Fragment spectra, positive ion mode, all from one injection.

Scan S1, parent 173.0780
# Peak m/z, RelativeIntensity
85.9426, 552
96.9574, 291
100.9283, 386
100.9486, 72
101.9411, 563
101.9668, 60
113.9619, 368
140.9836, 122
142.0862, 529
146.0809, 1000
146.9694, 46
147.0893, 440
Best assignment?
No annotation. RT = 1002 s

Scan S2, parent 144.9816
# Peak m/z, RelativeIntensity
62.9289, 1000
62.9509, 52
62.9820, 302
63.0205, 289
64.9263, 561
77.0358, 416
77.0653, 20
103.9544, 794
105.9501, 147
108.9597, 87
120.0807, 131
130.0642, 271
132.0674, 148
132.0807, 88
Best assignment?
Likely inorganic or metal-containing ion. RT = 1013 s

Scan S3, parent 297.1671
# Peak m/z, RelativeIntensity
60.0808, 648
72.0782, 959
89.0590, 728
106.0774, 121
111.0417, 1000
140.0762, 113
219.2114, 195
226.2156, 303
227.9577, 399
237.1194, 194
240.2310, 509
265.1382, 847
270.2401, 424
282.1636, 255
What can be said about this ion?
Unknown. RT = 1016 s

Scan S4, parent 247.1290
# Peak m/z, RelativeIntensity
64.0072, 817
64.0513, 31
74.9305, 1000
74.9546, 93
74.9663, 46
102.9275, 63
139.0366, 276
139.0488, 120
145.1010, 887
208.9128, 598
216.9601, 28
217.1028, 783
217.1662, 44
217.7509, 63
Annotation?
Not annotated. RT = 997 s

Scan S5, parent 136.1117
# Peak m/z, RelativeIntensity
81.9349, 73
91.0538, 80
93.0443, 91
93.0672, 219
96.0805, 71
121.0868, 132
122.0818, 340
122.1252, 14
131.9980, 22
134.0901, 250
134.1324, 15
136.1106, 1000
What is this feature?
Composition C9H14N+; not identified further. RT = 1005 s

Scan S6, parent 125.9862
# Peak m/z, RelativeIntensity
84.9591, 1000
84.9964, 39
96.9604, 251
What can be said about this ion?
Likely inorganic or metal-containing ion. RT = 999 s

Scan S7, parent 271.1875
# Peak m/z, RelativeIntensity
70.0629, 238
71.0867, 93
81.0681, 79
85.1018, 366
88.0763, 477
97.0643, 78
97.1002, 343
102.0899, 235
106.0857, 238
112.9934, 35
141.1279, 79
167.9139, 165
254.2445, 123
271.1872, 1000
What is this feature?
No confident match or formula. RT = 1005 s

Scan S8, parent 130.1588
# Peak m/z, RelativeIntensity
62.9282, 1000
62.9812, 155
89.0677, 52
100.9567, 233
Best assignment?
Composition C8H20N+; not identified further. Some main peaks are unassigned, so the spectrum may be mixed. RT = 1010 s

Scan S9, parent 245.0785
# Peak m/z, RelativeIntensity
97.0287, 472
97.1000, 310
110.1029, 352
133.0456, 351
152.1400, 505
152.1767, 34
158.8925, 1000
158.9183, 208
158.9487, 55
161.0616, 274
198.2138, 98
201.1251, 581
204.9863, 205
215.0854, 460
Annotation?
No confident match or formula. RT = 999 s

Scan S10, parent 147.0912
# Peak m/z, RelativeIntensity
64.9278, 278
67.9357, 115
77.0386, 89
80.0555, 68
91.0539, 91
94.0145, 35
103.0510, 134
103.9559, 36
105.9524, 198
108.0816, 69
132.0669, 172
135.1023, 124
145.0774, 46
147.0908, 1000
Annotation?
Best ion formula, uncertain: C9H11N2+. RT = 1005 s

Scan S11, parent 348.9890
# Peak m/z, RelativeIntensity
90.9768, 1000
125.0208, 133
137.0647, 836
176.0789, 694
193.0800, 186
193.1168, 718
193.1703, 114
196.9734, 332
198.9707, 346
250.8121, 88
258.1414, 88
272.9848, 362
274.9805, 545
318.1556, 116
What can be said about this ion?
Best ion formula, uncertain: C9H18Cl3NaO4P+. Another ion of the same compound would help confirm this. RT = 1029 s

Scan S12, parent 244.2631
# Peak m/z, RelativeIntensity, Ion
62.0597, 141, C2H8NO+
71.0849, 1000, C5H11+
85.0371, 114, 
85.1004, 353, C6H13+
93.9908, 41, 
96.0451, 400, 
96.0719, 48, 
155.9609, 22, 
184.0326, 26, 
211.0069, 36, 
240.0901, 39, 
Identity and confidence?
Likely formula C15H33NO ([M+H]+, ion C15H34NO+). RT = 1024 s.
Candidates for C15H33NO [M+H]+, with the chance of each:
- laurixamine, CCCCCCCCCCCCOCCCN: 0.21
- 2-(ethylamino)tridecan-1-ol, CCCCCCCCCCCC(CO)NCC: 0.03
- other: 0.76

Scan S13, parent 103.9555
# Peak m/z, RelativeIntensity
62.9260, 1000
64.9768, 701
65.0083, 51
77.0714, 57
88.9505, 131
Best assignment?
Likely inorganic or metal-containing ion. RT = 1023 s

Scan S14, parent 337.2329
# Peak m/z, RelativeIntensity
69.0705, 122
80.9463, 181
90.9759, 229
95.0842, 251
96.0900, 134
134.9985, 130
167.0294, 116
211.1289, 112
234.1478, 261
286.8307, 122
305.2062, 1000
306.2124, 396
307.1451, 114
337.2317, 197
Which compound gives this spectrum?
Best ion formula, uncertain: C18H34NaO4+. A better scan would help confirm this. RT = 1026 s

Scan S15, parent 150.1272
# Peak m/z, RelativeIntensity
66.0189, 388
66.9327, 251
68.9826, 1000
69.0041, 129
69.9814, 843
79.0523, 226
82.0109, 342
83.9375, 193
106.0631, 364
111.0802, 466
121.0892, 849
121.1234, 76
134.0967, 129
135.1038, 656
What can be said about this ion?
Composition C10H16N+; not identified further. Some main peaks are unassigned, so the spectrum may be mixed. RT = 994 s

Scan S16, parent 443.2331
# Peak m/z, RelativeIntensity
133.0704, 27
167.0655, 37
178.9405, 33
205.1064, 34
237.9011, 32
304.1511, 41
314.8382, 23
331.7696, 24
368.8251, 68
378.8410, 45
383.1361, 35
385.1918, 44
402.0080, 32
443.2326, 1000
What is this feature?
Best ion formula, uncertain: C28H31N2O3+. A better scan would help confirm this. RT = 1018 s

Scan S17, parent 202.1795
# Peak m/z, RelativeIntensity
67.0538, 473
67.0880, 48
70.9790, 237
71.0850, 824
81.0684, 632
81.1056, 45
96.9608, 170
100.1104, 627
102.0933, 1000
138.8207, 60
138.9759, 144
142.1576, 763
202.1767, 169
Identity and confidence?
Likely formula C11H23NO2 ([M+H]+, ion C11H24NO2+). RT = 1027 s

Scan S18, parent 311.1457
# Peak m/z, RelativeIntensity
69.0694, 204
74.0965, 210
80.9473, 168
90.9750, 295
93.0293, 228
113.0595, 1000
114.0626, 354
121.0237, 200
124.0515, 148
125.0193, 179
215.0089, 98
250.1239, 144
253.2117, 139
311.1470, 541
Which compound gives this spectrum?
Unassigned. RT = 1010 s

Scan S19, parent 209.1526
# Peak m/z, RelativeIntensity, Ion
80.9472, 375, 
95.0842, 308, C7H11+
96.0609, 248, 
121.1013, 557, C9H13+
135.0782, 180, 
135.8687, 260, 
136.0867, 201, 
139.0756, 392, C8H11O2+
140.8927, 169, 
143.0858, 367, C11H11+
164.8018, 156, 
186.8540, 147, 
193.1219, 675, C12H17O2+
209.1528, 1000, C13H21O2+ (precursor)
What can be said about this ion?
Best ion formula, uncertain: C13H21O2+. A better scan would help confirm this. RT = 1013 s

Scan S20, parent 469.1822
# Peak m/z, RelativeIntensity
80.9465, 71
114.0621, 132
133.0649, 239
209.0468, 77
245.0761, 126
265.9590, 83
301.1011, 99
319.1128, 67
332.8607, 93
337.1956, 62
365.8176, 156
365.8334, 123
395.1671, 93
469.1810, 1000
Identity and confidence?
Best ion formula, uncertain: C24H30NaO8+. RT = 994 s

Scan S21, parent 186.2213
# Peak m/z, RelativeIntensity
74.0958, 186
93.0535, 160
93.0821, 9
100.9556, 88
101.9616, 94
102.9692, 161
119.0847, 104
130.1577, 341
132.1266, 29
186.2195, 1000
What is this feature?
Composition C12H28N+; not identified further. RT = 1021 s

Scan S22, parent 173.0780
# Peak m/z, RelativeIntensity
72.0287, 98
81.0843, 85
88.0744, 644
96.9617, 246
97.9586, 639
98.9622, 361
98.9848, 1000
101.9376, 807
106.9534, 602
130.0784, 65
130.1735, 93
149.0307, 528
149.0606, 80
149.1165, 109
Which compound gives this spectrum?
No annotation. RT = 1032 s

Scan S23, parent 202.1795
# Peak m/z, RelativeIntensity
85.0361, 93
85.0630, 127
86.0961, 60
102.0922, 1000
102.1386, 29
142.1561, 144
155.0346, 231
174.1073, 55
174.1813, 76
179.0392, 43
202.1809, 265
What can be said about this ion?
Best ion formula, uncertain: C11H24NO2+. RT = 996 s

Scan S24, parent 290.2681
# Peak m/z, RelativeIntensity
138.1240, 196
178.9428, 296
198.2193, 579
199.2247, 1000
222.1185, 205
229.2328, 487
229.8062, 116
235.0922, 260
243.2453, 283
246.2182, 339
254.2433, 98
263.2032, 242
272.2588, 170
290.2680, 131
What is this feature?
Best ion formula, uncertain: C16H36NO3+. A better scan would help confirm this. Some main peaks are unassigned, so the spectrum may be mixed. RT = 996 s

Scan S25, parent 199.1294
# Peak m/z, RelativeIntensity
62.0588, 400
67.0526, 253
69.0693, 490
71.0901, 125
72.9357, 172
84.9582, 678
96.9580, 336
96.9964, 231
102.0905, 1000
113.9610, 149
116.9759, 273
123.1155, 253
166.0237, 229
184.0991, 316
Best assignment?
Unknown. RT = 1019 s

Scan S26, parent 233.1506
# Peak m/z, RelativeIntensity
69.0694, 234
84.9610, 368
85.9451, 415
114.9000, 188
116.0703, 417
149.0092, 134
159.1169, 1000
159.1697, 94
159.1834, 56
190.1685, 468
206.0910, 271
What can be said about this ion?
Not annotated. RT = 1002 s

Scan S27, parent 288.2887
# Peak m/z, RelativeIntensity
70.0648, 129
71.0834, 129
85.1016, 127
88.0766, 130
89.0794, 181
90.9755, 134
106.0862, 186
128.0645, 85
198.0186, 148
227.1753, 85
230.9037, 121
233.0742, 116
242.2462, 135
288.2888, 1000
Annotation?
Composition C17H38NO2+; not identified further. RT = 1021 s

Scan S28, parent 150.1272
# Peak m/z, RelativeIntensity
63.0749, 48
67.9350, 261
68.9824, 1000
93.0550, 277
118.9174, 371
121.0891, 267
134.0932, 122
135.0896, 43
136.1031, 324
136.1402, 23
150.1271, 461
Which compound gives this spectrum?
Best ion formula, uncertain: C10H16N+. Some main peaks are unassigned, so the spectrum may be mixed. RT = 1027 s

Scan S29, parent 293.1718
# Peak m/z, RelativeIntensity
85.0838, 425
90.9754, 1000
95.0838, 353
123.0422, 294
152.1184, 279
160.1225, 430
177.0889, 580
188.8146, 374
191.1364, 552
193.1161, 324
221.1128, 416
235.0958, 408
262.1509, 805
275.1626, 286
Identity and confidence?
Best ion formula, uncertain: C15H26NaO4+. Some main peaks are unassigned, so the spectrum may be mixed. RT = 1011 s

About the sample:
Organism: Homo sapiens
Instrument: 6540 Q-TOF LC/MS
Material: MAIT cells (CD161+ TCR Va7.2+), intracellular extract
Treatment: anti-CD3/CD28 antibodies
Time: 16 h
Study: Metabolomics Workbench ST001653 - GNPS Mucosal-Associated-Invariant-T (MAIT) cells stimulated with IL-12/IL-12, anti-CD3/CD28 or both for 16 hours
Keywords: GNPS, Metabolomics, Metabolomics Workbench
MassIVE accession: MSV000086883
